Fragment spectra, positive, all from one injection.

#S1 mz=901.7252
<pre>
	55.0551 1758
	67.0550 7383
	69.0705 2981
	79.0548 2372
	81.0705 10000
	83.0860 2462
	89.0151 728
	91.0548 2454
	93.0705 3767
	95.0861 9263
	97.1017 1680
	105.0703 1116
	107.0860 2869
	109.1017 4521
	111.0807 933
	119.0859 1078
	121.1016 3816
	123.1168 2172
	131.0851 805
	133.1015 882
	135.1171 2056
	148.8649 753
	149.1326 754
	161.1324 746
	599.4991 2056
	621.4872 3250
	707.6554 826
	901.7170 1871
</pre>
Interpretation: Ion formula probably C57H98NaO6+. tR 497 s.
Peak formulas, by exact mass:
55.0551 = C4H7+
67.0550 = C5H7+
69.0705 = C5H9+
79.0548 = C6H7+
81.0705 = C6H9+
83.0860 = C6H11+
91.0548 = C7H7+
93.0705 = C7H9+
95.0861 = C7H11+
97.1017 = C7H13+
105.0703 = C8H9+
107.0860 = C8H11+
109.1017 = C8H13+
111.0807 = C7H11O+
119.0859 = C9H11+
121.1016 = C9H13+
123.1168 = C9H15+
131.0851 = C10H11+
133.1015 = C10H13+
135.1171 = C10H15+
149.1326 = C11H17+
161.1324 = C12H17+
901.7170 = C57H98NaO6+ precursor

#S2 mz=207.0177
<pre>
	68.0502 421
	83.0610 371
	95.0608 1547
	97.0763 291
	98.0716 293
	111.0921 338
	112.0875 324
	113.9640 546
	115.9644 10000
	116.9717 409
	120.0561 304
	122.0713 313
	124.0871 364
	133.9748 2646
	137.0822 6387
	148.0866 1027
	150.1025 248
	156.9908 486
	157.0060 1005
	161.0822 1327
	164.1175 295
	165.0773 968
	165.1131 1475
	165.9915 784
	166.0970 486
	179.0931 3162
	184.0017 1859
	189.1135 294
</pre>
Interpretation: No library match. No confident formula. Small ions: 95.0608 C5H7N2+. tR 603 s.

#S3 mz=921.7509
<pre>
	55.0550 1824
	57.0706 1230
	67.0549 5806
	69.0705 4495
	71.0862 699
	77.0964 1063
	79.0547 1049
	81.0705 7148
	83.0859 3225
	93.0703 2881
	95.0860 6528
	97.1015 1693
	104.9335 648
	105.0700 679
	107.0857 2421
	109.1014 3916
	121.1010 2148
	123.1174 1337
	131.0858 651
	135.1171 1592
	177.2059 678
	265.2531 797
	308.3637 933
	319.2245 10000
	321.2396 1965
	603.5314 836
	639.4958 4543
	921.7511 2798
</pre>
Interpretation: Ion formula probably C57H102NaO7+. tR 514 s.
Peak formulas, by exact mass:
55.0550 = C4H7+
57.0706 = C4H9+
67.0549 = C5H7+
69.0705 = C5H9+
71.0862 = C5H11+
79.0547 = C6H7+
81.0705 = C6H9+
83.0859 = C6H11+
93.0703 = C7H9+
95.0860 = C7H11+
97.1015 = C7H13+
105.0700 = C8H9+
107.0857 = C8H11+
109.1014 = C8H13+
121.1010 = C9H13+
123.1174 = C9H15+
131.0858 = C10H11+
135.1171 = C10H15+
265.2531 = C18H33O+
319.2245 = C18H32NaO3+
321.2396 = C18H34NaO3+
603.5314 = C37H72NaO4+
639.4958 = C39H68NaO5+
921.7511 = C57H102NaO7+ precursor

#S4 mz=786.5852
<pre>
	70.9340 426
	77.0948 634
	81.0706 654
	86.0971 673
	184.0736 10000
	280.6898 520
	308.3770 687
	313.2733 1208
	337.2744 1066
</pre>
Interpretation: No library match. No confident formula. Small ions: 86.0971 C5H12N+, 81.0706 C6H9+. tR 478 s.

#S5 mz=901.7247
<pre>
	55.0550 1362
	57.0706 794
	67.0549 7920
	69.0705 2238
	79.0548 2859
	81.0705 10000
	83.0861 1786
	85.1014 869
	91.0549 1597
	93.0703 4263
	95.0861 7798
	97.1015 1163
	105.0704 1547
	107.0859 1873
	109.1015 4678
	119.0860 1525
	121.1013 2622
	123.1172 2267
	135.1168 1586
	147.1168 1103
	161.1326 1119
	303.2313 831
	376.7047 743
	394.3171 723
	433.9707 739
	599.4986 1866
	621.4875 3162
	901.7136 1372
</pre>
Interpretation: Ion formula probably C57H98NaO6+. tR 471 s.
Peak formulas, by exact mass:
55.0550 = C4H7+
57.0706 = C4H9+
67.0549 = C5H7+
69.0705 = C5H9+
79.0548 = C6H7+
81.0705 = C6H9+
83.0861 = C6H11+
85.1014 = C6H13+
91.0549 = C7H7+
93.0703 = C7H9+
95.0861 = C7H11+
97.1015 = C7H13+
105.0704 = C8H9+
107.0859 = C8H11+
109.1015 = C8H13+
119.0860 = C9H11+
121.1013 = C9H13+
123.1172 = C9H15+
135.1168 = C10H15+
147.1168 = C11H15+
161.1326 = C12H17+
303.2313 = C20H31O2+

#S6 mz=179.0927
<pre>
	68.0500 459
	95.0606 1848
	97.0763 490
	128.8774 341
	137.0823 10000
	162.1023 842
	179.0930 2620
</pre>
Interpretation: C8H11N4O+; most likely C8H10N4O as [M+H]+. No structure assigned. Estimated probability 0.89. tR 489 s.
Peak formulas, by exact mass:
68.0500 = C4H6N+ loss of C4H5N3O
95.0606 = C5H7N2+ loss of C3H4N2O
97.0763 = C5H9N2+ loss of C3H2N2O
137.0823 = C6H9N4+ loss of C2H2O
179.0930 = C8H11N4O+ precursor

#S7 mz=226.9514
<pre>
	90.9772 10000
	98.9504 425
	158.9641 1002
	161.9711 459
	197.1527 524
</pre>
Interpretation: Likely inorganic or metal-containing ion. Estimated probability 0.65. tR 579 s.

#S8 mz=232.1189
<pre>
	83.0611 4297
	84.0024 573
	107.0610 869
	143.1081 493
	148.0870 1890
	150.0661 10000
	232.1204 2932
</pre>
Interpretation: Ion formula probably C11H14N5O+. The call may need more than this one scan. Estimated probability 0.55. tR 563 s.
Peak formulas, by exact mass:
83.0611 = C4H7N2+ loss of C7H7N3O
107.0610 = C6H7N2+ loss of C5H7N3O
148.0870 = C8H10N3+ loss of C3H4N2O
150.0661 = C7H8N3O+ loss of C4H6N2
232.1204 = C11H14N5O+ precursor

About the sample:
Study organism: Homo sapiens
Mass spectrometer: Q Exactive
Study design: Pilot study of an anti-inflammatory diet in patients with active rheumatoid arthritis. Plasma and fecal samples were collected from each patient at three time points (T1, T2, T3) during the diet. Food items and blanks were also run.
Sample metadata: material: food: ginger; extract: methanol-water (1:1); method: C18 reverse phase, ESI positive, Q Exactive
Project: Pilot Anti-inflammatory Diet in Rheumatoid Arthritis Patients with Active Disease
Keywords: rheumatoid arthritis, diet
